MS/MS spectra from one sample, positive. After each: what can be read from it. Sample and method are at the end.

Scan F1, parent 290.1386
#1 290.140: 100 (C16H20NO4+ precursor)
#2 272.131: 4
#3 272.167: 3
#4 244.133: 3 (C15H18NO2+ (loss of CH2O2))
#5 272.095: 3
#6 246.150: 2 (C15H20NO2+ (loss of CO2))
#7 273.125: 2
#8 255.086: 1
#9 230.154: 1
#10 273.093: 1
#11 186.128: 1 (C13H16N+)
#12 262.110: 1
#13 230.118: 1 (C14H16NO2+ (loss of C2H4O2))
#14 226.123: 1 (C15H16NO+ (loss of CH2O2 + H2O))
Call: Likely formula C16H19NO4 ([M+H]+, ion C16H20NO4+). Observed at 171 s.

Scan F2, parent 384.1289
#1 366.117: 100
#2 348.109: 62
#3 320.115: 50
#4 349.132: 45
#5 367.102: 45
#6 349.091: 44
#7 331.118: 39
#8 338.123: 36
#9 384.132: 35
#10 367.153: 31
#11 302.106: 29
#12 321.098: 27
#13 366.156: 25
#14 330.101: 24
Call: Best ion formula, uncertain: C17H22NO9+. Observed at 161 s.

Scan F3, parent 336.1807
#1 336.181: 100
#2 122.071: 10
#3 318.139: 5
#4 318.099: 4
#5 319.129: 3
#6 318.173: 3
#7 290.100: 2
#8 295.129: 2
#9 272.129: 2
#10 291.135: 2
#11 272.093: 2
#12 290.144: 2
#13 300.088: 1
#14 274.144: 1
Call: Best ion formula, uncertain: C18H26NO5+. This scan alone may not settle the call. Observed at 169 s.

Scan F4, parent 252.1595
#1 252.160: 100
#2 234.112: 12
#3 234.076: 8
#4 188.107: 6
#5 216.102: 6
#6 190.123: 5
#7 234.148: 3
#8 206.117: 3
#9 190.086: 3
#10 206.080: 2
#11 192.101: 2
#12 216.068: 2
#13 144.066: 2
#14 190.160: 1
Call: Best ion formula, uncertain: C14H22NO3+. Observed at 166 s.

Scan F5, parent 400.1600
#1 365.125: 100
#2 347.113: 80 (C18H19O7+ (loss of 2 H2O + NH3))
#3 319.118: 64 (C17H19O6+ (loss of CH7NO3))
#4 301.108: 57 (C17H17O5+ (loss of CH9NO4))
#5 383.137: 47
#6 273.113: 38 (C16H17O4+)
#7 365.081: 31
#8 319.082: 31 (C16H15O7+ (loss of C2H11NO2))
#9 382.150: 30 (C18H24NO8+ (loss of H2O))
#10 364.101: 27
#11 382.106: 26
#12 257.118: 25 (C16H17O3+)
#13 337.130: 24
#14 329.102: 23 (C18H17O6+ (loss of H9NO3))
Call: The ion is C18H26NO9+. Observed at 170 s.

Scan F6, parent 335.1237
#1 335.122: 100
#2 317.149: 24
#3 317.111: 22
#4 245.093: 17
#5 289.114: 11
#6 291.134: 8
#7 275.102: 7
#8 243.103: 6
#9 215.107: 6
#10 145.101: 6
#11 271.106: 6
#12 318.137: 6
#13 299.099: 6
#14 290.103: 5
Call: Best ion formula, uncertain: C16H19N2O6+. This scan alone may not settle the call. Observed at 161 s.

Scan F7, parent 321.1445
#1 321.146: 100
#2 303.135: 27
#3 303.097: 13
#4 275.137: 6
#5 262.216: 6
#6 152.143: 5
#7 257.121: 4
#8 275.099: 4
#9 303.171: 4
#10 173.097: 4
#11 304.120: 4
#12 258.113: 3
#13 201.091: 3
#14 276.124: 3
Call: The ion is C16H21N2O5+. Observed at 168 s.

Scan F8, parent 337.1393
#1 337.140: 100 (C16H21N2O6+ precursor)
#2 319.128: 38 (C16H19N2O5+ (loss of H2O))
#3 291.132: 15
#4 319.167: 12
#5 301.114: 10
#6 273.117: 9
#7 320.116: 8
#8 159.081: 7 (C11H11O+)
#9 319.088: 7
#10 227.106: 6 (C15H15O2+)
#11 274.106: 6
#12 231.099: 6
#13 277.121: 5
#14 293.147: 5
Call: The ion is C16H21N2O6+. This scan alone may not settle the call. Observed at 163 s.

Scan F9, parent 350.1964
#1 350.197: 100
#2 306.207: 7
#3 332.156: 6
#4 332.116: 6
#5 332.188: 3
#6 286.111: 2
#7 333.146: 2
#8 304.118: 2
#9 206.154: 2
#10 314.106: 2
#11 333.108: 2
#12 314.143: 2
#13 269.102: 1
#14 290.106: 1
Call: Reads as metal adduct ion. Observed at 171 s.

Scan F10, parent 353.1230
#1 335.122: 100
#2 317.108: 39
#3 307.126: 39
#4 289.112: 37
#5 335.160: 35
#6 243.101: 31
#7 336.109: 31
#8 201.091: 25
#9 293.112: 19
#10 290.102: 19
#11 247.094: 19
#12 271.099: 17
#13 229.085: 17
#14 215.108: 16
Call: No annotation. Observed at 159 s.

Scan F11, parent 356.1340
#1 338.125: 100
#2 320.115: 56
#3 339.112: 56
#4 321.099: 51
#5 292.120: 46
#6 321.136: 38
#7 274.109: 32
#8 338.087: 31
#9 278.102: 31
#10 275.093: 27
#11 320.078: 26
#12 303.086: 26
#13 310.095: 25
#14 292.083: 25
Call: Neutral losses: H2O to 338.125. Observed at 164 s.

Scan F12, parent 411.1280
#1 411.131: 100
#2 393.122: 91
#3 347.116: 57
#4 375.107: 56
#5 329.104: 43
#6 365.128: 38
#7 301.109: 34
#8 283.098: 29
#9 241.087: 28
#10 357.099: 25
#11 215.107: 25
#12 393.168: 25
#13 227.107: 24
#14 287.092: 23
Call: Likely formula C19H22O10 ([M+H]+, ion C19H23O10+). Observed at 165 s.

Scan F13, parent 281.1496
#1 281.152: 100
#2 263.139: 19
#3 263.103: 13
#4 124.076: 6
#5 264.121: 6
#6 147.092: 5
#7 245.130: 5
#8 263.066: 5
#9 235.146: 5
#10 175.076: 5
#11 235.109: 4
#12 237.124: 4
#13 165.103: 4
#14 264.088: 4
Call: Neutral losses: H2O to 263.139, C2H6O to 235.109. Low-mass fragments fit 165.103 C9H13N2O+, 147.092 C9H11N2+, 124.076 C7H10NO+. Observed at 167 s.

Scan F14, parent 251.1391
#1 251.138: 100 (C13H19N2O3+ precursor)
#2 140.071: 51 (C7H10NO2+)
#3 233.127: 23
#4 122.060: 19 (C7H8NO+)
#5 234.113: 15 (C13H16NO3+ (loss of NH3))
#6 139.087: 6 (C7H11N2O+)
#7 138.055: 5 (C7H8NO2+)
#8 233.091: 5
#9 206.118: 5 (C12H16NO2+ (loss of CH3NO))
#10 94.065: 4 (C6H8N+)
#11 189.089: 3
#12 192.101: 3 (C11H14NO2+ (loss of C2H5NO))
#13 188.106: 3 (C12H14NO+ (loss of CH5NO2))
#14 208.132: 3 (C12H18NO2+ (loss of HNCO))
Call: Likely formula C13H18N2O3 ([M+H]+, ion C13H19N2O3+). Observed at 168 s.
Possible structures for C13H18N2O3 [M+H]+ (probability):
  Cladosin C (major tautomer), CC(C)=C1NC(=O)C(C(=N)C=CCC(C)O)=C1O 14%
  not listed 86%

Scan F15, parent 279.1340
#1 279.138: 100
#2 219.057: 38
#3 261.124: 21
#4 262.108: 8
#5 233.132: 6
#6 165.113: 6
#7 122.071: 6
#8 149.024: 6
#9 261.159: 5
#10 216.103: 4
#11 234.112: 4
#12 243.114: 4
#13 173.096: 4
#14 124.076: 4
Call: Neutral losses: NH3 to 262.108, H2O to 261.124, CH3NO to 234.112. Low-mass fragments fit 124.076 C7H10NO+, 122.071 C6H8N3+. Observed at 171 s.

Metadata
Source given for the study: environmental samples
Instrument: Q Exactive
Method: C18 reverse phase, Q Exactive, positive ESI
Extract: solid phase extraction (PPL), methanol
Material: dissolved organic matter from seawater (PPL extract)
Dataset: Lab ETNP 2017 and 2018
